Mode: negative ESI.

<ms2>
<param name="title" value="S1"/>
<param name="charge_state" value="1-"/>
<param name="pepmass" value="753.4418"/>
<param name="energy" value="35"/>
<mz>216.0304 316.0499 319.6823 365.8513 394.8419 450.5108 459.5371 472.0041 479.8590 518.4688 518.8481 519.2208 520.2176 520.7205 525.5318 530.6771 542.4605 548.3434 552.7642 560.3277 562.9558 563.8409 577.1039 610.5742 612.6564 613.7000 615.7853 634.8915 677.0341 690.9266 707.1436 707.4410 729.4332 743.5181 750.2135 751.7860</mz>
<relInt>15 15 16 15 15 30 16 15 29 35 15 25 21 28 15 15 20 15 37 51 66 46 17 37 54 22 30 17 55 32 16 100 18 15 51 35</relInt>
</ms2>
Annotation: Best ion formula, uncertain: C40H65O13-. Much of the strong signal is not assigned to this ion. RT = 100.4 min

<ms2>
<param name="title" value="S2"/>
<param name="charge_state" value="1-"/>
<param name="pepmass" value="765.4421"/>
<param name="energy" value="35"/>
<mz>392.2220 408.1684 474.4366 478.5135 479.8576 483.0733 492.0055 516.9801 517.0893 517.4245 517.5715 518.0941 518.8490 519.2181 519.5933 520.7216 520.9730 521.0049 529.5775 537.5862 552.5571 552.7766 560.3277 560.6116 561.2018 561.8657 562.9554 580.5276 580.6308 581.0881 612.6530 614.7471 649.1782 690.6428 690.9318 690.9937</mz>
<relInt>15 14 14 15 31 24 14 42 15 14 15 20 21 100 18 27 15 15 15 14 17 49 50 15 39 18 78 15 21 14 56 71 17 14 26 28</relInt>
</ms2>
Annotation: Best ion formula, uncertain: C41H65O13-. Much of the strong signal is not assigned to this ion. RT = 100.9 min

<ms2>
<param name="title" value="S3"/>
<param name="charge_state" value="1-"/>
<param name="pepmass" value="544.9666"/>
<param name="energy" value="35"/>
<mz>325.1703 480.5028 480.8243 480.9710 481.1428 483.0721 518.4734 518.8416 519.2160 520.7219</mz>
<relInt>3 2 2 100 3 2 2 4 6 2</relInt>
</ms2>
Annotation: Likely inorganic or metal-containing ion. RT = 101.0 min

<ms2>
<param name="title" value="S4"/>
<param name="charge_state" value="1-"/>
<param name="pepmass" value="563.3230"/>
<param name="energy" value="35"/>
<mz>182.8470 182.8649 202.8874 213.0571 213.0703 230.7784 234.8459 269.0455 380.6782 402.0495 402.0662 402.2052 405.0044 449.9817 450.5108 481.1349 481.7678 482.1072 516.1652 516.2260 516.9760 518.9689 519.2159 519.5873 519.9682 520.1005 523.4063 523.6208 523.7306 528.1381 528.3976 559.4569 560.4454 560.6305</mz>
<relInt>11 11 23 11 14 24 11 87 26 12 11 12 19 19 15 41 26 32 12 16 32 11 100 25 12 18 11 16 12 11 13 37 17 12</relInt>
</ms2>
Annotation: Best ion formula, uncertain: C31H47O9-. Much of the strong signal is not assigned to this ion. RT = 102.4 min

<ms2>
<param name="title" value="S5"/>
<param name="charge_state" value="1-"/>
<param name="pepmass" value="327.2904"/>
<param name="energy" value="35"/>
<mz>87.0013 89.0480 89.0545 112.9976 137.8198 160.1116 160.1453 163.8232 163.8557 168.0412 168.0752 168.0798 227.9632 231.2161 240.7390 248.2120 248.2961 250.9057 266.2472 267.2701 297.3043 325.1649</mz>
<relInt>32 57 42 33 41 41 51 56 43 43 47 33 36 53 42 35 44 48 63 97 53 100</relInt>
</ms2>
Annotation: Losses from the precursor: C2H4O2 to 267.2701. Best ion formula, uncertain: C20H39O3-. Much of the strong signal is not assigned to this ion. RT = 104.7 min

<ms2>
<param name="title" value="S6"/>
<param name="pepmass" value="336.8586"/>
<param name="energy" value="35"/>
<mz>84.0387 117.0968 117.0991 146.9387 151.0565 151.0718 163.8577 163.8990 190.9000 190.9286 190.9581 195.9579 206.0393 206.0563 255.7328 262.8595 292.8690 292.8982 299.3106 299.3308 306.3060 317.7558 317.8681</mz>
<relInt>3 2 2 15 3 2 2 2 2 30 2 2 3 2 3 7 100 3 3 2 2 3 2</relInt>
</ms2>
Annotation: Likely inorganic or metal-containing ion. RT = 105.6 min

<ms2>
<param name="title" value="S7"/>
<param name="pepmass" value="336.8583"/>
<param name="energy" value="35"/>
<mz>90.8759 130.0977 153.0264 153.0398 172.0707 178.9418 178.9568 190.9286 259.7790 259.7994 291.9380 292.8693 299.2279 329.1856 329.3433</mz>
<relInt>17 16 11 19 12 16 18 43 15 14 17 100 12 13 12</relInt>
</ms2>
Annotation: Likely inorganic or metal-containing ion. RT = 106.5 min

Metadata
Listed for the study as a whole: Petroselinum crispum, blank sample
MS platform: LTQ-FT (Thermo Fisher Scientific)
Sample metadata: treatment: cultivation shelf grown; organism: Petroselinum crispum; tissue: shoot; cultivar: Paramount
Study: LC-MS analysis of parsley
